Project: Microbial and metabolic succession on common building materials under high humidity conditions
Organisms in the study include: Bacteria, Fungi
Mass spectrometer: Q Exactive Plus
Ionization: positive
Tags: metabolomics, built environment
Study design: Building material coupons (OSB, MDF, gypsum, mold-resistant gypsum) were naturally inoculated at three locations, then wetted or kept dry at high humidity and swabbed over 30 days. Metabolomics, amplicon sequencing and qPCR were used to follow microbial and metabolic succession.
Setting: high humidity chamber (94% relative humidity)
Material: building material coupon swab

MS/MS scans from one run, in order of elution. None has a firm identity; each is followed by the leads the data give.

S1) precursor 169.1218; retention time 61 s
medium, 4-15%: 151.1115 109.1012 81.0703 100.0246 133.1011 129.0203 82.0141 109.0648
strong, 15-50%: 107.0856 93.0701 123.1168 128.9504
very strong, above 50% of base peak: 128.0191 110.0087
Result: Ion formula C10H17O2+; adduct and structure open. A better scan would help confirm this. Some main peaks are unassigned, so the spectrum may be mixed.

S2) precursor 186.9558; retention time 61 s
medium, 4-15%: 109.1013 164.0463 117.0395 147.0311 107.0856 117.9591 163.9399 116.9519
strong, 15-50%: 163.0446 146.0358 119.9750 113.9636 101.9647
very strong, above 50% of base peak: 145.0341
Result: Likely inorganic or metal-containing ion. A better scan would help confirm this.

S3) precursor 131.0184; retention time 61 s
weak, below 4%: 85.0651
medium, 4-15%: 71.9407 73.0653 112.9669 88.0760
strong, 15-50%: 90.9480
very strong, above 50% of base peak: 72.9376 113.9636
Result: Likely inorganic or metal-containing ion.

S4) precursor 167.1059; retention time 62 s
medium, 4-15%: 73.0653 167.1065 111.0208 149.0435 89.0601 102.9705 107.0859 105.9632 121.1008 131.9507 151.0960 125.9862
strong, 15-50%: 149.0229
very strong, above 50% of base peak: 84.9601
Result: Likely formula C10H14O2 ([M+H]+, ion C10H15O2+). Some main peaks are unassigned, so the spectrum may be mixed.

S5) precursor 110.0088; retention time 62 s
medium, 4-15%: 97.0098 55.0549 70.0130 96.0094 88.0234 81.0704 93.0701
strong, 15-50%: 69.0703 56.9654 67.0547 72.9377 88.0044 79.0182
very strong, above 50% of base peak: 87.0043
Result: No formula scored well. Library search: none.

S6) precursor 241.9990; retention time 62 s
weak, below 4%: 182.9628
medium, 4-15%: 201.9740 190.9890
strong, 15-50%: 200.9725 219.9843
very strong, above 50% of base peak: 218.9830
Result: Likely inorganic or metal-containing ion.

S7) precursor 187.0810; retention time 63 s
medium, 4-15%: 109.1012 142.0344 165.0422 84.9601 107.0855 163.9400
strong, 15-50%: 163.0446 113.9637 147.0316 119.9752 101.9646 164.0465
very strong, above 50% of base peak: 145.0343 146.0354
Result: Mass differences fit C3H6 to 145.0343. No formula scored well. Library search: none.

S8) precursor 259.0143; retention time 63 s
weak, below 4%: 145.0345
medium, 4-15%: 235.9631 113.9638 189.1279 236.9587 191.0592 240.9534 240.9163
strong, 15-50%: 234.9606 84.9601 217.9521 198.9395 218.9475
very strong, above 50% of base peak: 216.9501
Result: Likely inorganic or metal-containing ion.

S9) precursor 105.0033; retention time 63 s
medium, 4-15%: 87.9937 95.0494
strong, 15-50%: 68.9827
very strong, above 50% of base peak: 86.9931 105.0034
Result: Mass differences fit H2O to 86.9931, 2 H2O to 68.9827. No formula scored well. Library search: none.

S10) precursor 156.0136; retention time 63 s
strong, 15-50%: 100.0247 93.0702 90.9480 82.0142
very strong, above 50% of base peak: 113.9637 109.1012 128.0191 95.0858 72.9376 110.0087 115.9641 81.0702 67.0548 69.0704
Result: Likely inorganic or metal-containing ion. A better scan would help confirm this.

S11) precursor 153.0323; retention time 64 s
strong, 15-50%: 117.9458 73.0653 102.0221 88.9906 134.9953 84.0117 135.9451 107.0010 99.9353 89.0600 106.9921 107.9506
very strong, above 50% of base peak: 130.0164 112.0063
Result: Mass differences fit C2H6O to 106.9921. By mass alone: 89.0600 C4H9O2+, 73.0653 C4H9O+. Commonly read as 89.0600 (polyethylene glycol unit), though other structures fit. No formula scored well. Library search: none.

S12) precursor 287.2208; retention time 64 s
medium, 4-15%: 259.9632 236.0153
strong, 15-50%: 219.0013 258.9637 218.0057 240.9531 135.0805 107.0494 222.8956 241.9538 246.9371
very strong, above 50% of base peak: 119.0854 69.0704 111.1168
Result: Tentatively 2,2,4-Trimethyl-1,3-pentadienol diisobutyrate, CC(C)C(=O)OCC(C)(C)C(OC(=O)C(C)C)C(C)C (C16H30O4, [M+H]+). Class: Carboxylic acids and derivatives.
Candidates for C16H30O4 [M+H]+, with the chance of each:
  0.56 2,2,4-Trimethyl-1,3-pentadienol diisobutyrate, CC(C)C(=O)OCC(C)(C)C(OC(=O)C(C)C)C(C)C
  0.05 2,4,4-trimethylpentane-1,3-diyl bis(2-methylpropanoate), CC(C)C(=O)OCC(C)C(OC(=O)C(C)C)C(C)(C)C
  0.39 something else
Peaks:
  135.0805: C9H11O+
  119.0854: C9H11+
  111.1168: C8H15+
  107.0494: C7H7O+
  69.0704: C5H9+

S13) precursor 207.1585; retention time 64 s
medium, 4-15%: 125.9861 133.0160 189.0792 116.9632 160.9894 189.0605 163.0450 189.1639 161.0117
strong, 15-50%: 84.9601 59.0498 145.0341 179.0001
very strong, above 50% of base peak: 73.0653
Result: Likely formula C10H22O4 ([M+H]+, ion C10H23O4+). Class: Organooxygen compounds.
Candidates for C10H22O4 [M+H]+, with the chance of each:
  0.27 COCC(C)OCC(C)OCC(C)O
  0.11 2-[2-(2-methoxypropoxy)propoxy]propan-1-ol, COC(C)COC(C)COC(C)CO
  0.04 2-[1-(1-methoxypropan-2-yloxy)propan-2-yloxy]propan-1-ol, COCC(C)OCC(C)OC(C)CO
  0.04 1-[1-(2-methoxypropoxy)propan-2-yloxy]propan-2-ol, COC(C)COCC(C)OCC(C)O
  0.54 something else
Peaks:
  73.0653: C4H9O+
  59.0498: C3H7O+

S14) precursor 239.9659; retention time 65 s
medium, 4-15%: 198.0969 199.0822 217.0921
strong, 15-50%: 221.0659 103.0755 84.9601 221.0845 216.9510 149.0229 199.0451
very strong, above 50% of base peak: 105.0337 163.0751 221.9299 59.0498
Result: Likely inorganic or metal-containing ion. A better scan would help confirm this.

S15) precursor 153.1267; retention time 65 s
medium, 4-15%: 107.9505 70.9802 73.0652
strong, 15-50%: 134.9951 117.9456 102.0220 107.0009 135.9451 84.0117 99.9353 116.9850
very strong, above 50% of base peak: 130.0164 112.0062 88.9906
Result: Best ion formula, uncertain: C10H17O+. A better scan would help confirm this. Some main peaks are unassigned, so the spectrum may be mixed.

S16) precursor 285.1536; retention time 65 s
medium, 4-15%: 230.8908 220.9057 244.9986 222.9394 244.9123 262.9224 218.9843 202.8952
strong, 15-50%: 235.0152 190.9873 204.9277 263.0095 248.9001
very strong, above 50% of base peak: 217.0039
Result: Likely inorganic or metal-containing ion. A better scan would help confirm this.

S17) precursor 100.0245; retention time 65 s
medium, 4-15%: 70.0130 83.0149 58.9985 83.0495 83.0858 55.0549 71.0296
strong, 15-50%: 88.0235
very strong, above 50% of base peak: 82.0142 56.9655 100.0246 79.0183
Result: Mass differences fit H2O to 82.0142. No formula scored well. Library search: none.

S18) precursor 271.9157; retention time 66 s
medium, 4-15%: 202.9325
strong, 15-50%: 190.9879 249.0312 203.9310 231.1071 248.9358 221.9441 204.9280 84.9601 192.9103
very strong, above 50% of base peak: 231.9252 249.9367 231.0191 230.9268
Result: Likely inorganic or metal-containing ion.

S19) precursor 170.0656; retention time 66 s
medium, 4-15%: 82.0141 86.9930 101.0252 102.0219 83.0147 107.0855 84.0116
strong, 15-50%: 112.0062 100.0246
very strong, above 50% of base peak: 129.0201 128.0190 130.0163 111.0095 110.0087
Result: Mass differences fit C3H6 to 128.0190. No formula scored well. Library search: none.

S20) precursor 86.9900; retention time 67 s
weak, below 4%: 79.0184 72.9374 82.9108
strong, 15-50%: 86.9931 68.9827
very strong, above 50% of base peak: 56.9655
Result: Likely inorganic or metal-containing ion.

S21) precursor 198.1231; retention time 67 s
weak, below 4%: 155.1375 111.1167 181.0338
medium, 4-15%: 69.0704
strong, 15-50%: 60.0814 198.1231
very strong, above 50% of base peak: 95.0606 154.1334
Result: [M+H]+ of C9H15N3O2, probably Hercynine, C[N+](C)(C)C(Cc1cnc[nH]1)C(=O)[O-].
Candidates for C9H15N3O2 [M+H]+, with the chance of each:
  0.75 Hercynine, C[N+](C)(C)C(Cc1cnc[nH]1)C(=O)[O-]
  0.25 something else
Peaks:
  198.1231: C9H16N3O2+ precursor
  154.1334: C8H16N3+ (CO2 lost)
  95.0606: C5H7N2+
  69.0704: C5H9+
  60.0814: C3H10N+ protonated trimethylamine

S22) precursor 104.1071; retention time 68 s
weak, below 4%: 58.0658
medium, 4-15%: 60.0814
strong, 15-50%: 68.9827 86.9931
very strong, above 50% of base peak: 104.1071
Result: Ion formula C5H14NO+; adduct and structure open.

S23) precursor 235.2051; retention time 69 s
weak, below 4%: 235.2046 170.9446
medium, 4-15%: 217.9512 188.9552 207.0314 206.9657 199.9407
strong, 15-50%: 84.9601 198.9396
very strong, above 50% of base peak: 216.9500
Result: Best ion formula, uncertain: C16H27O+. A better scan would help confirm this. Some main peaks are unassigned, so the spectrum may be mixed.

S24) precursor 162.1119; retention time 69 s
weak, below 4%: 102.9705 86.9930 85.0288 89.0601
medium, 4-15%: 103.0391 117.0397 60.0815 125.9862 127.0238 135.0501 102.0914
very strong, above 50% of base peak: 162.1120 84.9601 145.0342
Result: Ion formula C7H16NO3+; adduct and structure open. Some main peaks are unassigned, so the spectrum may be mixed.

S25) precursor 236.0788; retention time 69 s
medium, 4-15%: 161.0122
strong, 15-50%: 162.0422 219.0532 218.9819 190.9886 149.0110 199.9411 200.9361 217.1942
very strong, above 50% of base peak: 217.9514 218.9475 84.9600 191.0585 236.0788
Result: Mass differences fit NH3 to 219.0532, CH3NO to 191.0585. No formula scored well. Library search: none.

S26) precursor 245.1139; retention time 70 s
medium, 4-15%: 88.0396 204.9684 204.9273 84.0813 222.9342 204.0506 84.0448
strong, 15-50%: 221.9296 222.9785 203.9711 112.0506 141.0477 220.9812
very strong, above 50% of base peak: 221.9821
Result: Best ion formula, uncertain: C10H18N3O2S+. The selected precursor is its M+1 isotope peak.

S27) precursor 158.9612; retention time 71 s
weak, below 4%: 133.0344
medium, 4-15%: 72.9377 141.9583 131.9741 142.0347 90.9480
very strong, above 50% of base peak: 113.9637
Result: Likely inorganic or metal-containing ion.

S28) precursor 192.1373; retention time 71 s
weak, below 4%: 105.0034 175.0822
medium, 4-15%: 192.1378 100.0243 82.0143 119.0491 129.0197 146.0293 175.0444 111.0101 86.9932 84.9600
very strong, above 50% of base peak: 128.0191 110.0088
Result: Best ion formula, uncertain: C12H18NO+. A better scan would help confirm this. Some main peaks are unassigned, so the spectrum may be mixed.

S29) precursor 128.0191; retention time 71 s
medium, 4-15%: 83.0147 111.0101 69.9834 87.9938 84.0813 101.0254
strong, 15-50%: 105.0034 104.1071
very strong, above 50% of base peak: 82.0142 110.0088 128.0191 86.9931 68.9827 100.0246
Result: Probably not a sample metabolite as such: magnesium adduct ion, MgC3H6NO3+.
